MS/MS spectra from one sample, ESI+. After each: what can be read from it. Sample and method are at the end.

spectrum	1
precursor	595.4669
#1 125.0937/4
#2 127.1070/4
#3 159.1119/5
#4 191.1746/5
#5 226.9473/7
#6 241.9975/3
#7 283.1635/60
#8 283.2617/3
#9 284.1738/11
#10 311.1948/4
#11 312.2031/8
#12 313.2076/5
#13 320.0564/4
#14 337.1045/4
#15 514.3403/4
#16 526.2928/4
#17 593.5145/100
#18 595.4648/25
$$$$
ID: Ion formula probably C39H63O4+. This scan alone may not settle the call. Much of the strong signal is not assigned to this ion. Elutes at 12.8 min.

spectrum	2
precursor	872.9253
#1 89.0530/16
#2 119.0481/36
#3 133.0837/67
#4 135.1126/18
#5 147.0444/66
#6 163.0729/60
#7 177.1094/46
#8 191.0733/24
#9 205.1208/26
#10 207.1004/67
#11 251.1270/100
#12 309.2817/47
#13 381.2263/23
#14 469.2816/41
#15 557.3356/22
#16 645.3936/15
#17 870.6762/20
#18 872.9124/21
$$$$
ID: Small ions: 135.1126 C5H15N2O2+. No formula scored well. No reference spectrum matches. Elutes at 13.0 min.

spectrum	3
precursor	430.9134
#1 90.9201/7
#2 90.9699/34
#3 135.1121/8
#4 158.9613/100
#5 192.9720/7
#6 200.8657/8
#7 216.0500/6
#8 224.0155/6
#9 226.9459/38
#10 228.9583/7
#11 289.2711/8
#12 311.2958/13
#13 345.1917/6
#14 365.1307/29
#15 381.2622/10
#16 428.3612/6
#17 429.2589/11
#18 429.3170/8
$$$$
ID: Probably not a sample metabolite as such: salt cluster ion, C6H6O12Na7+. This scan alone may not settle the call. Elutes at 13.2 min.

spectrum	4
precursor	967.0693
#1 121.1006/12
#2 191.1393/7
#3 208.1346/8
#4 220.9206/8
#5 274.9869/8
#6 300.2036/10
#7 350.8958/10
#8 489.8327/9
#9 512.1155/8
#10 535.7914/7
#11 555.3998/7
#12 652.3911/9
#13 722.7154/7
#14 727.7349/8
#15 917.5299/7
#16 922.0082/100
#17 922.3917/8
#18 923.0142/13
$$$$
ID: Neutral losses: C2H7N to 922.0082. Small ions: 121.1006 C9H13+. No formula scored well. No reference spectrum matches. Elutes at 13.4 min.

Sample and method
Sample origin: Homo sapiens
Instrument: maXis
Study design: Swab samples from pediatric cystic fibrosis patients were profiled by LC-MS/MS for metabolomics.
Clinical group: pediatric cystic fibrosis
Method: maXis LC-MS/MS
Dataset: Pediatric CF samples
MassIVE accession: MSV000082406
